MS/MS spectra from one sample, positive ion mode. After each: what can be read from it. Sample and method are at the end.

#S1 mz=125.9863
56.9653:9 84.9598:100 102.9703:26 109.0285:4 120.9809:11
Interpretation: Reads as calcium adduct ion (CaC3H4NO2+). tR 5 s.

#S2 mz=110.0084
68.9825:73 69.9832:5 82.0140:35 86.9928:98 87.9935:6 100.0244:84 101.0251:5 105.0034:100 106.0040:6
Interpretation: Reads as magnesium adduct ion (MgC3H4NO2+). tR 13 s.

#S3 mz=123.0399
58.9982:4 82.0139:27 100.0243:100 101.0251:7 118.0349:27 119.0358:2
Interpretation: Reads as magnesium adduct ion (MgC4H7N2O+). tR 13 s.

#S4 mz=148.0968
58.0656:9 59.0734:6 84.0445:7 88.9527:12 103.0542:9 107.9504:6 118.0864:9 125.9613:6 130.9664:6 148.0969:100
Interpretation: Ion formula probably C6H14NO3+. tR 29 s.

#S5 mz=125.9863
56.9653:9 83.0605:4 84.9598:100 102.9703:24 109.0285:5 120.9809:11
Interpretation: Reads as calcium adduct ion (CaC3H4NO2+). tR 36 s.

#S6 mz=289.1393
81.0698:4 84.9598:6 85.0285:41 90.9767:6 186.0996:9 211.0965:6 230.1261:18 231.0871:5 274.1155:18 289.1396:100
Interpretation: Ion formula probably C12H21N2O6+. tR 36 s.
Fragment ions: m/z 81.0698 C6H9+; m/z 85.0285 C4H5O2+; m/z 211.0965 C11H15O4+ (CH6N2O2 lost); m/z 231.0871 C10H15O6+ (C2H6N2 lost); m/z 274.1155 C11H18N2O6+•; m/z 289.1396 precursor
Candidates for C12H20N2O6 [M+H]+, with the chance of each: CNC1=C(OC)C(=NC(CO)C(=O)O)CC(O)(CO)C1: 0.18; COC1=C(N)CC(O)(CO)CC1=NC(C(=O)O)C(C)O: 0.06; something else: 0.76

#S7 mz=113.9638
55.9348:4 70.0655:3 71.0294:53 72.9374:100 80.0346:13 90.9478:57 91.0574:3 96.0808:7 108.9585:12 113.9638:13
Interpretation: Reads as iron adduct ion (FeC2H4NO+). tR 37 s.

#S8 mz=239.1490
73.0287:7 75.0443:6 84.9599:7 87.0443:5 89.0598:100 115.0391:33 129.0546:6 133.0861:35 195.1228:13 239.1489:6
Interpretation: [M+H]+ of C10H22O6, probably pentaethylene glycol, OCCOCCOCCOCCOCCO. Class: Organooxygen compounds. tR 37 s.
Fragment ions: m/z 73.0287 C3H5O2+ (C7H18O4 lost); m/z 75.0443 C3H7O2+ (C7H16O4 lost); m/z 87.0443 C4H7O2+ (C6H16O4 lost); m/z 89.0598 C4H9O2+ (C6H14O4 lost); m/z 115.0391 C5H7O3+ (C5H16O3 lost); m/z 129.0546 C6H9O3+ (C4H14O3 lost); m/z 133.0861 C6H13O3+ (C4H10O3 lost); m/z 195.1228 C8H19O5+ (C2H4O lost); m/z 239.1489 precursor
Candidates for C10H22O6 [M+H]+, with the chance of each: pentaethylene glycol, OCCOCCOCCOCCOCCO: 0.84; something else: 0.16

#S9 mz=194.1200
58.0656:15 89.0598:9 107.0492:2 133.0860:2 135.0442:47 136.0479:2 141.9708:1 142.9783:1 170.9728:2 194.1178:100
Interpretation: Ion C11H16NO2+, likely [M+H]+ of C11H15NO2; structure open. tR 37 s.
Fragment ions: m/z 58.0656 C3H8N+ (C8H8O2 lost); m/z 107.0492 C7H7O+ (C4H9NO lost); m/z 135.0442 C8H7O2+ (C3H9N lost); m/z 194.1178 precursor
Candidates for C11H15NO2 [M+H]+, with the chance of each: Butyl 4-aminobenzoate, CCCCOC(=O)c1ccc(N)cc1: 0.20; pentyl pyridine-4-carboxylate, CCCCCOC(=O)c1ccncc1: 0.04; something else: 0.76

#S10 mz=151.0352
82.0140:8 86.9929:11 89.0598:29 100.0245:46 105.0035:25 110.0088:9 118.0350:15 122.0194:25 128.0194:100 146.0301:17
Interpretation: Reads as magnesium adduct ion (MgC5H7N2O2+). tR 37 s.

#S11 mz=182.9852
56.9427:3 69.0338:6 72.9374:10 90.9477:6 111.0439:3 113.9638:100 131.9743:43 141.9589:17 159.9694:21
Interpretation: Likely inorganic or metal-containing ion. tR 38 s.

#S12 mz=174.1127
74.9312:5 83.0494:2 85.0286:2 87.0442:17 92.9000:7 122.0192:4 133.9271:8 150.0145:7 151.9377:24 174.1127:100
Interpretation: Composition C8H16NO3+; not identified further. This scan alone may not settle the call. tR 39 s.

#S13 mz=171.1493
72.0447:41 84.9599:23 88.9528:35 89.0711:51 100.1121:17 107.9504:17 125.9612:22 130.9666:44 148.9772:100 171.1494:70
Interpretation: Ion formula probably C9H19N2O+. Some main peaks are unassigned, so the spectrum may be mixed. tR 40 s.

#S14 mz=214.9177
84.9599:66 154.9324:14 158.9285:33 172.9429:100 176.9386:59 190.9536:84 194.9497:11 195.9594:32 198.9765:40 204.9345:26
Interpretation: Likely inorganic or metal-containing ion. tR 42 s.

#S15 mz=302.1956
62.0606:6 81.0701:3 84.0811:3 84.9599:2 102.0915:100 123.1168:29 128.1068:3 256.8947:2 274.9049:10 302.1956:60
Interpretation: [M+H]+ of C15H27NO5; best candidate, uncertain: CC1(C)CC(OC(=O)CCC(=O)O)CC(C)(C)N1CCO. tR 42 s.
Fragment ions: m/z 62.0606 C2H8NO+; m/z 102.0915 C5H12NO+; m/z 123.1168 C9H15+ (C6H13NO5 lost); m/z 302.1956 precursor
Candidates for C15H27NO5 [M+H]+, with the chance of each: CC1(C)CC(OC(=O)CCC(=O)O)CC(C)(C)N1CCO: 0.64; CC1(C)CC(O)CC(C)(C)N1CCOC(=O)CCC(=O)O: 0.05; CCON1C(C)(C)CC(OC(=O)CCC(=O)O)CC1(C)C: 0.04; CC(O)N1C(C)(C)CC(OC(=O)CCC(=O)O)CC1(C)C: 0.03; something else: 0.24

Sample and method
Source given for the study: environmental samples
Acquired on: Q Exactive
Study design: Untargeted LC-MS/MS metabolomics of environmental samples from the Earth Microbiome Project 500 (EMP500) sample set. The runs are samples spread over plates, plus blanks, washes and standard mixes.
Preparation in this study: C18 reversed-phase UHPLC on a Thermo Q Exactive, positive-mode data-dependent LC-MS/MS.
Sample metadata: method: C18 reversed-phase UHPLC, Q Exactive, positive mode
Data set: EMP 500 Metabolomics
Accession: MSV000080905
